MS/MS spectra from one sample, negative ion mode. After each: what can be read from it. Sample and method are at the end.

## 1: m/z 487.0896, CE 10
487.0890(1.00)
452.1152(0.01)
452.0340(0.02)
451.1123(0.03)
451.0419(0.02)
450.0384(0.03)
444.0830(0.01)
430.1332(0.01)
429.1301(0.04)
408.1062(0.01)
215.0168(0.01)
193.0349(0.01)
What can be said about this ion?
Losses from the precursor: HCl to 451.1123, HNCO to 444.0830. No formula scored well. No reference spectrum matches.

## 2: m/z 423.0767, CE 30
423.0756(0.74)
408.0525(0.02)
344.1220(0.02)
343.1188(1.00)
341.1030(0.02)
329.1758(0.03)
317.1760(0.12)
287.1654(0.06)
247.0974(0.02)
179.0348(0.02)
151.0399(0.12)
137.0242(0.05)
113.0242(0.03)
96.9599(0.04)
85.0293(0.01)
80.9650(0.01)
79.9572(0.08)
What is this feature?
Likely formula C19H20O9S ([M-H]-, ion C19H19O9S-). Class: Furanoid lignans. A better scan would help confirm this. (p = 0.93).
Annotated peaks: 423.0756: precursor; 343.1188: C19H19O6- (loss of SO3); 151.0399: C8H7O3-; 137.0242: C7H5O3-

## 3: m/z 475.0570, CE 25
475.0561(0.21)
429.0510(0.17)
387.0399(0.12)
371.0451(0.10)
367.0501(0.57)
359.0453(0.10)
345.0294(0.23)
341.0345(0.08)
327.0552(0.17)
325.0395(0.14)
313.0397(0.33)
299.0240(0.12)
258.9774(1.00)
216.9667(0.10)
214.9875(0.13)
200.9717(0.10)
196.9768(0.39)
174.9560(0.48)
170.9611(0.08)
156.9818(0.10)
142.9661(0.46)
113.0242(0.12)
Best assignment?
Losses from the precursor: CH2O2 to 429.0510, C6H8O6 to 299.0240. Low-mass fragments fit 113.0242 C5H5O3-. Formula candidates: C18H21O11P2- 0.31; C18H19O13S- 0.13. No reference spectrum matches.

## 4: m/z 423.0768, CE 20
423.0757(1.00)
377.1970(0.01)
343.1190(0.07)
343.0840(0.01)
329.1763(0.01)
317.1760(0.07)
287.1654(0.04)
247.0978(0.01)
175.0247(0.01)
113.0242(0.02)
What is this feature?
Composition C19H19O9S-; not identified further. A better scan would help confirm this.

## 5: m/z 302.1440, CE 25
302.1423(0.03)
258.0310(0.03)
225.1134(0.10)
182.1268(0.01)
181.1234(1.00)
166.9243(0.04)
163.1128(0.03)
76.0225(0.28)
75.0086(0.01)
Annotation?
Formula candidates: C14H24NO4S- 0.74. The first would be C14H25NO4S as [M-H]-. If C14H24NO4S-: main product ions: 225.1134 C12H17O4-, 181.1234 C11H17O2-, 76.0225 C2H6NS-. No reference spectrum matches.

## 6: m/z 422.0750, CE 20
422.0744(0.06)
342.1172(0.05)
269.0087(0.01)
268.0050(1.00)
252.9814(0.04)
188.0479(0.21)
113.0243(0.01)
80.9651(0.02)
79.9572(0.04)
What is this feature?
[M-H]- of C19H21NO6S2, probably 5-hydroxy-6-methoxy duloxetine sulfate*, CNCCC(Oc1cccc2c(OS(=O)(=O)O)c(OC)ccc12)c1cccs1. Class: Organic sulfuric acids and derivatives. (p = 0.70).
Annotated peaks: 422.0744: precursor; 342.1172: C19H20NO3S- (loss of SO3); 268.0050: C11H8O6S-•; 188.0479: C11H8O3-•
Candidates for C19H21NO6S2 [M-H]-, with the chance of each: 0.70 5-hydroxy-6-methoxy duloxetine sulfate*, CNCCC(Oc1cccc2c(OS(=O)(=O)O)c(OC)ccc12)c1cccs1; 0.30 other

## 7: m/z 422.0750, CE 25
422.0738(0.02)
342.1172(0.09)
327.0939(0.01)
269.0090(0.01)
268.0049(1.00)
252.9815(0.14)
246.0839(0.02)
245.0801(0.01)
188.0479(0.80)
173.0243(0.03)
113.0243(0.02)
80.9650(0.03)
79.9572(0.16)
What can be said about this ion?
[M-H]- of C19H21NO6S2, probably 5-hydroxy-6-methoxy duloxetine sulfate*, CNCCC(Oc1cccc2c(OS(=O)(=O)O)c(OC)ccc12)c1cccs1. Class: Organic sulfuric acids and derivatives. (p = 0.73).
Annotated peaks: 422.0738: precursor; 342.1172: C19H20NO3S- (loss of SO3); 268.0049: C11H8O6S-•; 188.0479: C11H8O3-•
Candidates for C19H21NO6S2 [M-H]-, with the chance of each: 0.73 5-hydroxy-6-methoxy duloxetine sulfate*, CNCCC(Oc1cccc2c(OS(=O)(=O)O)c(OC)ccc12)c1cccs1; 0.27 other

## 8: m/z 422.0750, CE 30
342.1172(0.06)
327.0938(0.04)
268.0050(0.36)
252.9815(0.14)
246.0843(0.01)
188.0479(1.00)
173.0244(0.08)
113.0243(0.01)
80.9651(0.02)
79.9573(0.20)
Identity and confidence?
[M-H]- of C19H21NO6S2, probably 5-hydroxy-6-methoxy duloxetine sulfate*, CNCCC(Oc1cccc2c(OS(=O)(=O)O)c(OC)ccc12)c1cccs1. Class: Organic sulfuric acids and derivatives. (p = 0.74).
Annotated peaks: 342.1172: C19H20NO3S- (loss of SO3); 268.0050: C11H8O6S-•; 188.0479: C11H8O3-•
Candidates for C19H21NO6S2 [M-H]-, with the chance of each: 0.74 5-hydroxy-6-methoxy duloxetine sulfate*, CNCCC(Oc1cccc2c(OS(=O)(=O)O)c(OC)ccc12)c1cccs1; 0.26 other

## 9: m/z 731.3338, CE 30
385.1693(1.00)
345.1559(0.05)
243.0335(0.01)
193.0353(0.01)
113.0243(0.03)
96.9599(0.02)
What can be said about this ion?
Formula candidates: C35H55O14S- 0.28. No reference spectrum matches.

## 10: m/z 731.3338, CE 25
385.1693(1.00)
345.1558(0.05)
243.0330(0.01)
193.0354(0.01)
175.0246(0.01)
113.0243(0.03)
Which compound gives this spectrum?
Formula candidates: C35H55O14S- 0.09. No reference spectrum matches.

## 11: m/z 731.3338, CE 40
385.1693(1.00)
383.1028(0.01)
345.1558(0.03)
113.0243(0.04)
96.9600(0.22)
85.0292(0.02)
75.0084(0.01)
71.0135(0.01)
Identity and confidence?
Formula candidates: C35H55O14S- 0.26. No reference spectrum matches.

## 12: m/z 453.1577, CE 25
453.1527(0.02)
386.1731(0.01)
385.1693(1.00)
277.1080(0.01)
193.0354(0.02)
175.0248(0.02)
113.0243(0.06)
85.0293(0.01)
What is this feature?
Low-mass fragments fit 113.0243 C5H5O3-. Formula candidates: C22H29O8S- 0.26; C26H21N4O4- 0.08. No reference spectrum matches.

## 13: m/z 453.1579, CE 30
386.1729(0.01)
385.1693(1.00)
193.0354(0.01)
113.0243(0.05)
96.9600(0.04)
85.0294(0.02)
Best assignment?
Low-mass fragments fit 113.0243 C5H5O3-. Formula candidates: C22H29O8S- 0.28. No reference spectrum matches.

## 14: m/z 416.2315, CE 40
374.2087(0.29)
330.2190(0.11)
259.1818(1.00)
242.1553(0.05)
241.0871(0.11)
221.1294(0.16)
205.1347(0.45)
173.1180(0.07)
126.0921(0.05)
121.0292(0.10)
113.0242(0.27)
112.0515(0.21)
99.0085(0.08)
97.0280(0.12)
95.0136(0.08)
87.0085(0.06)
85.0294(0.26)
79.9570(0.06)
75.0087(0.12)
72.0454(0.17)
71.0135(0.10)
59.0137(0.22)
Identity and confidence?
Low-mass fragments fit 113.0242 C5H5O3-, 99.0085 C4H3O3-, 95.0136 C5H3O2-, 87.0085 C3H3O3-, 85.0294 C4H5O2-, 75.0087 C2H3O3-, 72.0454 C3H6NO-, 71.0135 C3H3O2-, 59.0137 C2H3O2-. Possible markers: 113.0242 (hexuronic acid or hexose fragment). No formula scored well. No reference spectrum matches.

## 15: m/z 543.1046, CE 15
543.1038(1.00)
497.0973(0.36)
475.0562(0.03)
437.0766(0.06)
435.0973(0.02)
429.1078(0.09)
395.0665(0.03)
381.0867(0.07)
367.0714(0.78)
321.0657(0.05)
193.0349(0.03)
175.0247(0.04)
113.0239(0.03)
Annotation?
Losses from the precursor: CH2O2 to 497.0973, C6H8O6 to 367.0714. Formula candidates: C28H19N2O10- 0.30; C19H27O16S- 0.14. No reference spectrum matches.

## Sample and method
Organism listed for the study: Homo sapiens
Title: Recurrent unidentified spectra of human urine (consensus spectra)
